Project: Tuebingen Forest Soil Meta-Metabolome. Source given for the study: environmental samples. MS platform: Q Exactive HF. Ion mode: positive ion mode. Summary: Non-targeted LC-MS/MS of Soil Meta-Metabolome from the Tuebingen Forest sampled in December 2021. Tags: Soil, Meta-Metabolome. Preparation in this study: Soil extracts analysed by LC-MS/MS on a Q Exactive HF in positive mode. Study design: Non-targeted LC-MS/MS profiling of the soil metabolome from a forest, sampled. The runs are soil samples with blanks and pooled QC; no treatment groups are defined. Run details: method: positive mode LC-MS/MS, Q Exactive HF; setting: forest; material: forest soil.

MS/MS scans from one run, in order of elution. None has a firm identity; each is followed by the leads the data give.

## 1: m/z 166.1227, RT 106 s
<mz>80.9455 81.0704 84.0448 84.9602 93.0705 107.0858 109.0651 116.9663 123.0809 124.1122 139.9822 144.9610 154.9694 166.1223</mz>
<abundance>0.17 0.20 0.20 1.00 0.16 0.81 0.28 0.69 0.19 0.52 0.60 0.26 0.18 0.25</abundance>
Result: Tentative composition C10H16NO+.

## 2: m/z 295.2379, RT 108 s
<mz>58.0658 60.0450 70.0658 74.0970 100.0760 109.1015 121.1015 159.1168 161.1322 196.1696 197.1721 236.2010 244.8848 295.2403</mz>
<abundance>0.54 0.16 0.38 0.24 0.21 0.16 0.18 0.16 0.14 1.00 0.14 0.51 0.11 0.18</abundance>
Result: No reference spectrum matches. Formula: undetermined. Small ions: 109.1015 C8H13+, 100.0760 C5H10NO+.

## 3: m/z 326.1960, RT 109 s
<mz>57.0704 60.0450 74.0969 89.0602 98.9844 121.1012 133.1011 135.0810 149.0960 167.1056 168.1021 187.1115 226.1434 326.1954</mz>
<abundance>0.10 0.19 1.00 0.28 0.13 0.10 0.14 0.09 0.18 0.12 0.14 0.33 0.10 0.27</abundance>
<ion>"C4H9+" "C2H6NO+" "C4H12N+" "" "" "" "" "C9H11O+" "C10H13O+" "" "C9H14NO2+" "" "C12H20NO3+" "C17H28NO5+ precursor"</ion>
Result: Tentative composition C17H28NO5+. Estimated probability 0.62.

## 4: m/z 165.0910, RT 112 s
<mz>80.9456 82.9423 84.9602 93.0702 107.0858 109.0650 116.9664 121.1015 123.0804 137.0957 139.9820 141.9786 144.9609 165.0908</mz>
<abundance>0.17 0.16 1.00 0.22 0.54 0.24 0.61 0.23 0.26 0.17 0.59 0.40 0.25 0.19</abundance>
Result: C10H13O2+; most likely C10H12O2 as [M+H]+. No structure assigned. Some main peaks are unassigned, so the spectrum may be mixed.

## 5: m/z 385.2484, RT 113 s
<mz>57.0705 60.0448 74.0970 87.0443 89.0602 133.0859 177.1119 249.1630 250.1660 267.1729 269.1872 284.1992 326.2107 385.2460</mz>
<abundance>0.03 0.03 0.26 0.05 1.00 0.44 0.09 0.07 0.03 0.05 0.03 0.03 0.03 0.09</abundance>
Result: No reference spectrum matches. Formula: undetermined. Small ions: 89.0602 C4H9O2+, 87.0443 C4H7O2+, 74.0970 C4H12N+.

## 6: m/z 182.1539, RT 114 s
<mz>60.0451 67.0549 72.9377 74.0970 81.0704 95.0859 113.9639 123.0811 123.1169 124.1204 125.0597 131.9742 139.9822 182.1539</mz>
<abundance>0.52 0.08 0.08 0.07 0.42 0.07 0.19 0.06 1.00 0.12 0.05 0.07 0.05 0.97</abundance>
<ion>"C2H6NO+" "C5H7+" "" "C4H12N+" "C6H9+" "C7H11+" "" "C8H11O+" "" "" "" "" "" "C11H20NO+ precursor"</ion>
Result: C11H20NO+; most likely C11H19NO as [M+H]+. No structure assigned. Estimated probability 0.89.

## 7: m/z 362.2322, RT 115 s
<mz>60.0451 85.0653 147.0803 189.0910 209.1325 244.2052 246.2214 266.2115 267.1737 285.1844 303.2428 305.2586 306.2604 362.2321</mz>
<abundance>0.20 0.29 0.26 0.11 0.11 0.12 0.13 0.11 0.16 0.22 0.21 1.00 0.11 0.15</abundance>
<ion>"" "C5H9O+" "C10H11O+" "C12H13O2+" "" "C17H26N+" "C17H28N+" "C16H28NO2+" "C19H23O+" "C19H25O2+" "" "" "" "C21H32NO4+ precursor"</ion>
Result: Ion formula C21H32NO4+; adduct and structure open. Estimated probability 0.95.

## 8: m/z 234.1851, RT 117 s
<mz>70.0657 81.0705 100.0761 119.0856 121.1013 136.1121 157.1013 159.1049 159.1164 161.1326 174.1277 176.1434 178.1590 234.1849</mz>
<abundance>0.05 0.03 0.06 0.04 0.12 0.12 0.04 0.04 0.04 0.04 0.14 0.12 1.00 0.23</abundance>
<ion>"C4H8N+" "" "C5H10NO+" "C9H11+" "" "C9H14N+" "" "" "" "" "C12H16N+" "C12H18N+" "C12H20N+" "C15H24NO+ precursor"</ion>
Result: C15H24NO+; most likely C15H23NO as [M+H]+. No structure assigned. Estimated probability 0.79.
